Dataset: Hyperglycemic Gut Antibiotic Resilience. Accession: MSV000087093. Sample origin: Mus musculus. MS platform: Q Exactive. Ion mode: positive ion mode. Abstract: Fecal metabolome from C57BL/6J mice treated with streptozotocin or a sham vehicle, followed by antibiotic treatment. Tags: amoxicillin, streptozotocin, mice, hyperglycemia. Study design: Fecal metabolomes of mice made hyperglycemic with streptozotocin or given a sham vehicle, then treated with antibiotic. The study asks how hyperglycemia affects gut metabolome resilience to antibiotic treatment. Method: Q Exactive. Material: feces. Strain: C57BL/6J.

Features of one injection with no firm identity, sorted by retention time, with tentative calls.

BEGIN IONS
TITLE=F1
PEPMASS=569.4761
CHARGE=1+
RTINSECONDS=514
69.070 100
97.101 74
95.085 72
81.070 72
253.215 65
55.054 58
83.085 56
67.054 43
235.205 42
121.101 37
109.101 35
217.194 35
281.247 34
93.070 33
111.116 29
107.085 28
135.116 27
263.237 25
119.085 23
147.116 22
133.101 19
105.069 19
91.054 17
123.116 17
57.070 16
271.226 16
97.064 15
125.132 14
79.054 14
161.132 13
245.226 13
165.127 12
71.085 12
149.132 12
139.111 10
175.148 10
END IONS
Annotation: Small ions: 125.132 C9H17+, 111.116 C8H15+, 97.101 C7H13+, 83.085 C6H11+, 81.070 C6H9+, 71.085 C5H11+, 69.070 C5H9+, 67.054 C5H7+, 57.070 C4H9+, 55.054 C4H7+. No confident formula. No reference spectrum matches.

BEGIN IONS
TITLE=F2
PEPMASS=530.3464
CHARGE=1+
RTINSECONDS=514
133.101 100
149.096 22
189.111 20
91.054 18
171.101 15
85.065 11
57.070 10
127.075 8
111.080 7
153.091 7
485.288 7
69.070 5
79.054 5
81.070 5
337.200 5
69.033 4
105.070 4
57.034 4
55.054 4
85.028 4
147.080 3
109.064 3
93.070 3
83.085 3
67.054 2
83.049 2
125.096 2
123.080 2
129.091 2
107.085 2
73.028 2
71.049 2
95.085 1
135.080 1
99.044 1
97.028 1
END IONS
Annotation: Likely formula C31H44O6 ([M+NH4]+, ion C31H48NO6+). Class: Benzene and substituted derivatives. A better scan would help confirm this.
Assigned peaks: 485.288 C29H41O6+ (loss of C2H7N); 337.200 C19H29O5+; 189.111 C9H17O4+; 171.101 C9H15O3+; 153.091 C9H13O2+; 149.096 C10H13O+; 133.101 C10H13+; 127.075 C7H11O2+; 111.080 C7H11O+; 105.070 C8H9+; 91.054 C7H7+; 85.065 C5H9O+; 81.070 C6H9+; 79.054 C6H7+; 69.070 C5H9+; 69.033 C4H5O+; 57.070 C4H9+; 57.034 C3H5O+

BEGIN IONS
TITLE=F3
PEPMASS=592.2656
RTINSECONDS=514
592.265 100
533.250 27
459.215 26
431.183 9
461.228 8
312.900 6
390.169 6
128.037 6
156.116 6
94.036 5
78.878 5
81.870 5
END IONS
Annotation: Tentative formulas, best first: C30H39N3NaO8+ (72% of fragment height). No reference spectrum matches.

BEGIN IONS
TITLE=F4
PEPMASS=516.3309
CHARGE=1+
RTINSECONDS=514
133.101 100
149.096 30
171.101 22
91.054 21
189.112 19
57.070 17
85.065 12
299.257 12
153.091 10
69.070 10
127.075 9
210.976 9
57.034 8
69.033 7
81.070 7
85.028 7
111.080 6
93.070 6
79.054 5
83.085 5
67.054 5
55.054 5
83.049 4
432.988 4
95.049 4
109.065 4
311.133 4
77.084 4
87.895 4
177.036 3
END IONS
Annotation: Likely formula C30H42O6 ([M+NH4]+, ion C30H46NO6+).
Assigned peaks: 299.257 C18H35O3+; 189.112 C9H17O4+; 171.101 C9H15O3+; 153.091 C9H13O2+; 149.096 C10H13O+; 133.101 C10H13+; 127.075 C7H11O2+; 111.080 C7H11O+; 95.049 C6H7O+; 93.070 C7H9+; 91.054 C7H7+; 85.065 C5H9O+; 85.028 C4H5O2+; 83.085 C6H11+; 83.049 C5H7O+; 81.070 C6H9+; 79.054 C6H7+; 69.070 C5H9+; 69.033 C4H5O+; 67.054 C5H7+; 57.070 C4H9+; 57.034 C3H5O+; 55.054 C4H7+

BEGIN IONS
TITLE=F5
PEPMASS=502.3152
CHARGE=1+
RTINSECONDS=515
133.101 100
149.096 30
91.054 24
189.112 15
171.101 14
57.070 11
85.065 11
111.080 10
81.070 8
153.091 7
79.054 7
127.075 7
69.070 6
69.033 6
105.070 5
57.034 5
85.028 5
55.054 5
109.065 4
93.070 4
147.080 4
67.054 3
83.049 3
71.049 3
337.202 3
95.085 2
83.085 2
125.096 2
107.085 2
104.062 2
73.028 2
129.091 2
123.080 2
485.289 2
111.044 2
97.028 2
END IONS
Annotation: Likely CCCc1ccc(C2OC(C(O)CO)C3OC(c4ccc(CCC)cc4)OC(CCC)C3O2)cc1 (C29H40O6, [M+NH4]+). A better scan would help confirm this.
Assigned peaks: 189.112 C9H17O4+; 171.101 C9H15O3+; 153.091 C9H13O2+; 149.096 C10H13O+; 147.080 C10H11O+; 133.101 C10H13+; 127.075 C7H11O2+; 111.080 C7H11O+; 109.065 C7H9O+; 105.070 C8H9+; 93.070 C7H9+; 91.054 C7H7+ benzyl/tropylium; 85.065 C5H9O+; 85.028 C4H5O2+; 81.070 C6H9+; 79.054 C6H7+; 69.070 C5H9+; 69.033 C4H5O+; 57.070 C4H9+; 57.034 C3H5O+; 55.054 C4H7+
Chance of each structure for C29H40O6 [M+NH4]+: CCCc1ccc(C2OC(C(O)CO)C3OC(c4ccc(CCC)cc4)OC(CCC)C3O2)cc1 (0.73); other (0.27)

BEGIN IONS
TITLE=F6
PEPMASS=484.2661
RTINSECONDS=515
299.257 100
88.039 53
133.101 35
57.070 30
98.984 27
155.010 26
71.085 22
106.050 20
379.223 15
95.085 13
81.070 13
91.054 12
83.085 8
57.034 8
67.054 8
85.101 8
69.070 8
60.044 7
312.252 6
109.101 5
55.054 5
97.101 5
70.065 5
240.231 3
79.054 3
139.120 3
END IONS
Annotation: Ion formula probably C21H43NO9P+. A better scan would help confirm this.
Assigned peaks: 155.010 C3H8O5P+; 133.101 C10H13+; 109.101 C8H13+; 106.050 C3H8NO3+; 98.984 H4O4P+; 97.101 C7H13+; 95.085 C7H11+; 91.054 C7H7+; 88.039 C3H6NO2+; 85.101 C6H13+; 83.085 C6H11+; 81.070 C6H9+; 71.085 C5H11+; 70.065 C4H8N+; 69.070 C5H9+; 67.054 C5H7+; 60.044 C2H6NO+; 57.070 C4H9+; 57.034 C3H5O+; 55.054 C4H7+

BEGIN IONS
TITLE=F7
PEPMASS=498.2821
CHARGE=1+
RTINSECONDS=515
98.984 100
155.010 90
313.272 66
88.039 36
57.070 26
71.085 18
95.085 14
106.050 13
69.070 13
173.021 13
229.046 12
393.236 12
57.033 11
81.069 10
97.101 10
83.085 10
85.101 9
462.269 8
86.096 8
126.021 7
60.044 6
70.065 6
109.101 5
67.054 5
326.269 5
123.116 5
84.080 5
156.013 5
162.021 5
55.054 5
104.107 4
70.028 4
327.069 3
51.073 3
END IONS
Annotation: A weak lead: LPS 16:0, C22H44NO9P, [M+H]+. A better scan would help confirm this.
Assigned peaks: 326.269 C19H36NO3+; 173.021 C3H10O6P+; 155.010 C3H8O5P+; 123.116 C9H15+; 109.101 C8H13+; 106.050 C3H8NO3+; 104.107 C5H14NO+; 98.984 H4O4P+; 97.101 C7H13+; 95.085 C7H11+; 88.039 C3H6NO2+; 86.096 C5H12N+; 85.101 C6H13+; 84.080 C5H10N+; 83.085 C6H11+; 81.069 C6H9+; 71.085 C5H11+; 70.065 C4H8N+; 70.028 C3H4NO+; 69.070 C5H9+; 67.054 C5H7+; 60.044 C2H6NO+; 57.070 C4H9+; 57.033 C3H5O+; 55.054 C4H7+

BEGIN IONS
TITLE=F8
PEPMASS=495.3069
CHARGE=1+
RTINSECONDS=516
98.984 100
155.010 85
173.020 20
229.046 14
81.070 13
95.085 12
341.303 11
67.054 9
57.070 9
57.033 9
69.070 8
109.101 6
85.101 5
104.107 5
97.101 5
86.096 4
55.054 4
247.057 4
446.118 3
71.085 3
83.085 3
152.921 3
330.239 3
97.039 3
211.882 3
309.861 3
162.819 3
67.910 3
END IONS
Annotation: Likely formula C24H47O8P ([M+H]+, ion C24H48O8P+). Class: Glycerophospholipids.
Assigned peaks: 173.020 C3H10O6P+; 155.010 C3H8O5P+; 109.101 C8H13+; 98.984 H4O4P+; 97.101 C7H13+; 95.085 C7H11+; 85.101 C6H13+; 81.070 C6H9+; 69.070 C5H9+; 67.054 C5H7+; 57.070 C4H9+; 57.033 C3H5O+
